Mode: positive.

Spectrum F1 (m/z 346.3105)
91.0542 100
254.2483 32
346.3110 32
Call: Ion C23H40NO+, likely [M]+ of C23H40NO; structure open. (p = 0.89). It comes off at 8.8 min.
Peak formulas, by exact mass: 91.0542 C7H7+; 254.2483 C16H32NO+ loss of C7H8; 346.3110 C23H40NO+ (precursor)
Possible structures for C23H40NO [M]+ (probability): CC(=O)CCCCCCCCCCCC[N+](C)(C)Cc1ccccc1 0.06; CCCCCCCCCCCC(=O)CC[N+](C)(C)Cc1ccccc1 (in silico) 0.04; CCCCCCCCC(=O)CCCCC[N+](C)(C)Cc1ccccc1 (in silico) 0.03; other 0.87

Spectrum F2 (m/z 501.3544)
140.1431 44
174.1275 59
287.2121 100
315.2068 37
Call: Ion formula probably C26H49N2O7+. This ion alone may not settle the call. It comes off at 8.7 min.

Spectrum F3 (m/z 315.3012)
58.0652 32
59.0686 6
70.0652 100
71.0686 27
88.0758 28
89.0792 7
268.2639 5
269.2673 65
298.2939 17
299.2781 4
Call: Ion C18H39N2O2+, likely [M+H]+ of C18H38N2O2; structure open. (p = 0.72). It comes off at 8.7 min.
Peak formulas, by exact mass: 58.0652 C3H8N+; 70.0652 C4H8N+; 88.0758 C4H10NO+; 268.2639 C17H34NO+ loss of CH5NO

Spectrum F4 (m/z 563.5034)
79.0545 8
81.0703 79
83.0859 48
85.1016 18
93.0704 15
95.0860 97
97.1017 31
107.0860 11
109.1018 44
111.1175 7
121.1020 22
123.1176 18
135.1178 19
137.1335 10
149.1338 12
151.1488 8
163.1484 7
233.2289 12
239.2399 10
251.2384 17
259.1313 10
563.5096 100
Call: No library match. Formula candidates: C36H67O4+ (score 0.74, explains 68%). Assuming C36H67O4+: fragments: 163.1484 C12H19+, 151.1488 C11H19+, 137.1335 C10H17+, 135.1178 C10H15+, 123.1176 C9H15+, 121.1020 C9H13+, 111.1175 C8H15+, 109.1018 C8H13+, 107.0860 C8H11+, 97.1017 C7H13+, 95.0860 C7H11+, 93.0704 C7H9+, 85.1016 C6H13+, 83.0859 C6H11+, 81.0703 C6H9+, 79.0545 C6H7+. It comes off at 9.0 min.

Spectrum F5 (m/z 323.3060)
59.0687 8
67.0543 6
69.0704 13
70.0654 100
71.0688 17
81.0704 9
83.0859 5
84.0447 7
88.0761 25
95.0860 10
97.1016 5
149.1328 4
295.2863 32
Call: Ion formula probably C20H39N2O+. This ion alone may not settle the call. (p = 0.75). It comes off at 9.0 min.
Peak formulas, by exact mass: 67.0543 C5H7+; 69.0704 C5H9+; 70.0654 C4H8N+; 81.0704 C6H9+; 83.0859 C6H11+; 84.0447 C4H6NO+; 88.0761 C4H10NO+; 95.0860 C7H11+; 97.1016 C7H13+; 149.1328 C11H17+

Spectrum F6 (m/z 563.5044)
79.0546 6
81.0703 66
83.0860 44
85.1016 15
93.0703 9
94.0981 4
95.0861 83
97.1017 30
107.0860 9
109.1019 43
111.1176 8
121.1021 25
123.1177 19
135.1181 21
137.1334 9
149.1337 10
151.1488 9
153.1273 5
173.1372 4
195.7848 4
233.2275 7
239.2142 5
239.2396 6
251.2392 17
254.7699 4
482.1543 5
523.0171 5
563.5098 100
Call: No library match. Formula candidates: C36H67O4+ (score 0.81, explains 66%). Assuming C36H67O4+: fragments: 233.2275 C17H29+, 153.1273 C10H17O+, 151.1488 C11H19+, 137.1334 C10H17+, 123.1177 C9H15+, 121.1021 C9H13+, 111.1176 C8H15+, 109.1019 C8H13+, 107.0860 C8H11+, 97.1017 C7H13+, 95.0861 C7H11+, 93.0703 C7H9+, 85.1016 C6H13+, 83.0860 C6H11+, 81.0703 C6H9+, 79.0546 C6H7+. It comes off at 8.7 min.

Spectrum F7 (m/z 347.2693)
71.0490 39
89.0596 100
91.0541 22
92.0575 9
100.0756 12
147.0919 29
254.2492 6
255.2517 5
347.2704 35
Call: Ion formula probably C19H36N2NaO2+. This ion alone may not settle the call. (p = 0.78). It comes off at 9.0 min.
Peak formulas, by exact mass: 71.0490 C4H7O+; 91.0541 C7H7+; 100.0756 C5H10NO+; 147.0919 C9H11N2+; 347.2704 C19H36N2NaO2+ (precursor)

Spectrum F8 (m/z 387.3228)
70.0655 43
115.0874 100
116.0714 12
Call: [M+H]+ of C21H42N2O4; a weak lead is 3-hydroxyhexadecanoyl ornithine, CCCCCCCCCCCCCC(O)CC(=O)NC(CCCN)C(=O)O or something close to it. Class: Carboxylic acids and derivatives. (p = 0.56). It comes off at 8.8 min.
Peak formulas, by exact mass: 70.0655 C4H8N+; 115.0874 C5H11N2O+; 116.0714 C5H10NO2+
Possible structures for C21H42N2O4 [M+H]+ (probability): 3-hydroxyhexadecanoyl ornithine, CCCCCCCCCCCCCC(O)CC(=O)NC(CCCN)C(=O)O 0.56; other 0.44

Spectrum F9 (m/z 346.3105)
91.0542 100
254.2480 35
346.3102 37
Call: Ion C23H40NO+, likely [M]+ of C23H40NO; structure open. (p = 0.89). It comes off at 8.8 min.
Peak formulas, by exact mass: 91.0542 C7H7+; 254.2480 C16H32NO+ loss of C7H8; 346.3102 C23H40NO+ (precursor)
Possible structures for C23H40NO [M]+ (probability): CC(=O)CCCCCCCCCCCC[N+](C)(C)Cc1ccccc1 0.06; CCCCCCCCCCCC(=O)CC[N+](C)(C)Cc1ccccc1 (in silico) 0.04; CCCCCCCCC(=O)CCCCC[N+](C)(C)Cc1ccccc1 (in silico) 0.03; other 0.87

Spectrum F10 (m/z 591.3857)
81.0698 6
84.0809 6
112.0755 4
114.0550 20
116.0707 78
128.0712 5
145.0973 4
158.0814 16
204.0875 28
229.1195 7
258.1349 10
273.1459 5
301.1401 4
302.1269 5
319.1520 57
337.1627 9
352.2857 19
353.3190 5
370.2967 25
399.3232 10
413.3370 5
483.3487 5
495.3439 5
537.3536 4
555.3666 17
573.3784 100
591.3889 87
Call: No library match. No confident formula. Fragments with one fitting formula: 158.0814 C7H12NO3+, 128.0712 C6H10NO2+, 116.0707 C5H10NO2+, 114.0550 C5H8NO2+, 84.0809 C5H10N+, 81.0698 C6H9+. It comes off at 8.7 min.

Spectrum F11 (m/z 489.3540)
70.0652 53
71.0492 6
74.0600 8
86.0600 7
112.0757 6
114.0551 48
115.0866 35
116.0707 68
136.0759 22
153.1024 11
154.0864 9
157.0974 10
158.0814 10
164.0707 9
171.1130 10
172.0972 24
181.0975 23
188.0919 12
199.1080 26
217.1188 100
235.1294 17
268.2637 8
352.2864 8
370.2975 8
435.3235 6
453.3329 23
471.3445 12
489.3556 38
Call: Ion C25H49N2O7+, likely [M+H]+ of C25H48N2O7; structure open. (p = 0.80). It comes off at 8.9 min.
Peak formulas, by exact mass: 70.0652 C4H8N+; 71.0492 C4H7O+; 74.0600 C3H8NO+; 86.0600 C4H8NO+; 112.0757 C6H10NO+; 114.0551 C5H8NO2+; 115.0866 C5H11N2O+; 116.0707 C5H10NO2+; 136.0759 C8H10NO+; 153.1024 C8H13N2O+; 154.0864 C8H12NO2+; 157.0974 C7H13N2O2+; 158.0814 C7H12NO3+; 164.0707 C9H10NO2+; 171.1130 C8H15N2O2+; 172.0972 C8H14NO3+; 181.0975 C9H13N2O2+; 188.0919 C8H14NO4+; 199.1080 C9H15N2O3+; 217.1188 C9H17N2O4+; 235.1294 C9H19N2O5+; 268.2637 C17H34NO+; 352.2864 C21H38NO3+; 435.3235 C25H43N2O4+ loss of 3 H2O; 453.3329 C25H45N2O5+ loss of 2 H2O; 471.3445 C25H47N2O6+ loss of H2O; 489.3556 C25H49N2O7+ (precursor)

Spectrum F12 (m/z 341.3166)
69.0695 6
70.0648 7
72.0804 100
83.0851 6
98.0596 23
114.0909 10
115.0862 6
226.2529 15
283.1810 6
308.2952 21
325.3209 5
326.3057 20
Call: Ion formula probably C20H41N2O2+. (p = 0.79). It comes off at 9.1 min.
Peak formulas, by exact mass: 69.0695 C5H9+; 70.0648 C4H8N+; 72.0804 C4H10N+; 83.0851 C6H11+; 98.0596 C5H8NO+; 114.0909 C6H12NO+; 115.0862 C5H11N2O+; 226.2529 C15H32N+

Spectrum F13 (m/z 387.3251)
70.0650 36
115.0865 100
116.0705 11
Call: [M+H]+ of C21H42N2O4; a weak lead is 3-hydroxyhexadecanoyl ornithine, CCCCCCCCCCCCCC(O)CC(=O)NC(CCCN)C(=O)O or something close to it. (p = 0.56). It comes off at 9.0 min.
Peak formulas, by exact mass: 70.0650 C4H8N+; 115.0865 C5H11N2O+; 116.0705 C5H10NO2+
Possible structures for C21H42N2O4 [M+H]+ (probability): 3-hydroxyhexadecanoyl ornithine, CCCCCCCCCCCCCC(O)CC(=O)NC(CCCN)C(=O)O 0.56; other 0.44

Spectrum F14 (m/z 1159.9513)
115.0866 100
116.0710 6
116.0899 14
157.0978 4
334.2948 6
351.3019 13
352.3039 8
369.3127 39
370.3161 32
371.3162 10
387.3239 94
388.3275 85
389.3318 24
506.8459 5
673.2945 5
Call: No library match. No confident formula. Fragments with one fitting formula: 116.0710 C5H10NO2+, 115.0866 C5H11N2O+. It comes off at 9.0 min.

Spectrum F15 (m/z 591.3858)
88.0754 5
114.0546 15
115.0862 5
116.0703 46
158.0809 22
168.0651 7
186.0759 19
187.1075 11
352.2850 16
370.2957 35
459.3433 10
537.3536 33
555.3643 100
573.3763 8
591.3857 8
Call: Ion formula probably C29H60KO9+. This ion alone may not settle the call. It comes off at 8.8 min.

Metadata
Organism: Burkholderia
Acquired on: Orbitrap ID-X
Study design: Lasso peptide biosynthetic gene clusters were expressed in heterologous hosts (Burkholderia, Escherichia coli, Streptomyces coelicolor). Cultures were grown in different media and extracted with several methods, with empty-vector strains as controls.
Extract: butanol
Medium: M20
Method: Orbitrap ID-X LC-MS/MS
Dataset: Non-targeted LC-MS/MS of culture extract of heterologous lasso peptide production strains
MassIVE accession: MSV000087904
